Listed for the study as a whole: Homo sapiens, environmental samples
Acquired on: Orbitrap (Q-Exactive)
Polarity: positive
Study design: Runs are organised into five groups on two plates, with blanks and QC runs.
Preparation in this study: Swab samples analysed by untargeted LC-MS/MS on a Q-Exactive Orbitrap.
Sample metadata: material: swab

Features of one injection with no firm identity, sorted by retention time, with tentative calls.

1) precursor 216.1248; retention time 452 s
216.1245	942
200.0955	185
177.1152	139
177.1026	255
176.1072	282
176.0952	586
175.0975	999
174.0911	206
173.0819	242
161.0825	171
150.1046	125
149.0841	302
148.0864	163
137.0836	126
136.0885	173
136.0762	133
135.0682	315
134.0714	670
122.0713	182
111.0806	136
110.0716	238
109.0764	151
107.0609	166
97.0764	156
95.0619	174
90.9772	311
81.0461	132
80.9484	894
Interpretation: Composition C11H14N5+; not identified further. A better scan would help confirm this.

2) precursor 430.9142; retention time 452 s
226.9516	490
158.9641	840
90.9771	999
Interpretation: Likely salt cluster ion: C6H6O12Na7+.

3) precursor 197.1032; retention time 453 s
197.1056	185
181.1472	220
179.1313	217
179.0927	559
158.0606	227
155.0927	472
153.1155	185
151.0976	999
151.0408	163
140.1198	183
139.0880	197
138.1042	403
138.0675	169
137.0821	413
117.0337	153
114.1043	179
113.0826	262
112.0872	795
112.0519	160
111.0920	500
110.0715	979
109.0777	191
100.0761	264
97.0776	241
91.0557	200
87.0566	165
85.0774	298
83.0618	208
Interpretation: Likely formula C8H12N4O2 ([M+H]+, ion C8H13N4O2+).
Assigned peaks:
100.0761 C5H10NO+ (C3H3N3O lost)
110.0715 C5H8N3+ (C3H5NO2 lost)
111.0920 C6H11N2+ (C2H2N2O2 lost)
112.0872 C5H10N3+ (C3H3NO2 lost)
113.0826 C4H9N4+ (C4H4O2 lost)
137.0821 C6H9N4+ (C2H4O2 lost)
151.0976 C7H11N4+ (CH2O2 lost)
155.0927 C6H11N4O+ (C2H2O lost)
179.0927 C8H11N4O+ (H2O lost)
197.1056 C8H13N4O2+ precursor
Possible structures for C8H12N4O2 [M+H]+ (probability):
2-acetamido-3-(1H-imidazol-5-yl)propanamide, CC(=O)NC(Cc1cnc[nH]1)C(N)=O, p=0.09
N-acetyl-2-amino-3-(1H-imidazol-5-yl)propanamide, CC(=O)NC(=O)C(N)Cc1cnc[nH]1, p=0.06
CC(=N)NC(Cc1cnc[nH]1)C(=O)O (in silico), p=0.03
not listed, p=0.82

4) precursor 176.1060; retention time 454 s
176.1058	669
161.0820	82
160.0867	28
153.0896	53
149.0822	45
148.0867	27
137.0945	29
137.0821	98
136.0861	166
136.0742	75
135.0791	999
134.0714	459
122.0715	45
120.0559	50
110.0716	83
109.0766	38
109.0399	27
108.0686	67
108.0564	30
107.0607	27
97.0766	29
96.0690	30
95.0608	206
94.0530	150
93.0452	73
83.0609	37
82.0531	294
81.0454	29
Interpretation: By mass alone: 161.0820 C8H9N4+, 137.0821 C6H9N4+, 134.0714 C7H8N3+, 110.0716 C5H8N3+.

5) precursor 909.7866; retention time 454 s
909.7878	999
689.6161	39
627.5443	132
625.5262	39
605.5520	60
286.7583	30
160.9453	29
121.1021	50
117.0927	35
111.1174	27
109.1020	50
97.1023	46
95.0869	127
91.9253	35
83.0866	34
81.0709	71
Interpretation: Best ion formula, uncertain: C59H105O6+. A better scan would help confirm this.

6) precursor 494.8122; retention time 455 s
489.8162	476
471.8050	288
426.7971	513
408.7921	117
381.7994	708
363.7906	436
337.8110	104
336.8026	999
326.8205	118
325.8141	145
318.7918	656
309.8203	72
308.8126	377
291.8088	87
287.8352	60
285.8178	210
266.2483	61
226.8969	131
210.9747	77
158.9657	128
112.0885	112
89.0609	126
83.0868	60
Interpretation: Likely inorganic or metal-containing ion.

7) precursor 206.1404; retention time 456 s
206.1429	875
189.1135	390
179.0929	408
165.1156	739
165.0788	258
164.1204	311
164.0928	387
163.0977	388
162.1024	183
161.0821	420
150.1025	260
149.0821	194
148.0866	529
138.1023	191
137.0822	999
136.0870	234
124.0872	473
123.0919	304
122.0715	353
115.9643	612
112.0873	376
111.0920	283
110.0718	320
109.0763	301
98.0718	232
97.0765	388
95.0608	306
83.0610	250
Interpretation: Mass differences fit NH3 to 189.1135, C3H6 to 164.0928, C2H7N to 161.0821. By mass alone: 164.0928 C7H10N5+, 163.0977 C8H11N4+, 162.1024 C9H12N3+, 161.0821 C8H9N4+, 150.1025 C8H12N3+, 149.0821 C7H9N4+, 148.0866 C8H10N3+, 138.1023 C7H12N3+, 137.0822 C6H9N4+, 136.0870 C7H10N3+, 124.0872 C6H10N3+, 122.0715 C6H8N3+, 112.0873 C5H10N3+, 111.0920 C6H11N2+, 110.0718 C5H8N3+, 109.0763 C6H9N2+, 97.0765 C5H9N2+, 95.0608 C5H7N2+. Often a marker: 110.0718 (histidine immonium); isomers are possible.

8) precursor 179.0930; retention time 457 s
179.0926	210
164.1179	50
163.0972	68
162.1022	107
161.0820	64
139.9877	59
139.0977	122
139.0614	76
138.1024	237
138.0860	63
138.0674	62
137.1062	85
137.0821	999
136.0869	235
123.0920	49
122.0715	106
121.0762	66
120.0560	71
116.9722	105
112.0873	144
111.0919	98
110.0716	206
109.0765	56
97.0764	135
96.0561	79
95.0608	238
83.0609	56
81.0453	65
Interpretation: Likely formula C8H10N4O ([M+H]+, ion C8H11N4O+).
Assigned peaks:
81.0453 C4H5N2+ (C4H6N2O lost)
83.0609 C4H7N2+ (C4H4N2O lost)
95.0608 C5H7N2+ (C3H4N2O lost)
96.0561 C4H6N3+ (C4H5NO lost)
97.0764 C5H9N2+ (C3H2N2O lost)
109.0765 C6H9N2+ (C2H2N2O lost)
110.0716 C5H8N3+ (C3H3NO lost)
111.0919 C6H11N2+ (C2N2O lost)
112.0873 C5H10N3+ (C3HNO lost)
120.0560 C6H6N3+ (C2H5NO lost)
121.0762 C7H9N2+ (CH2N2O lost)
122.0715 C6H8N3+ (C2H3NO lost)
136.0869 C7H10N3+ (HNCO lost)
137.0821 C6H9N4+ (C2H2O lost)
139.0614 C5H7N4O+ (C3H4 lost)
161.0820 C8H9N4+ (H2O lost)
179.0926 C8H11N4O+ precursor
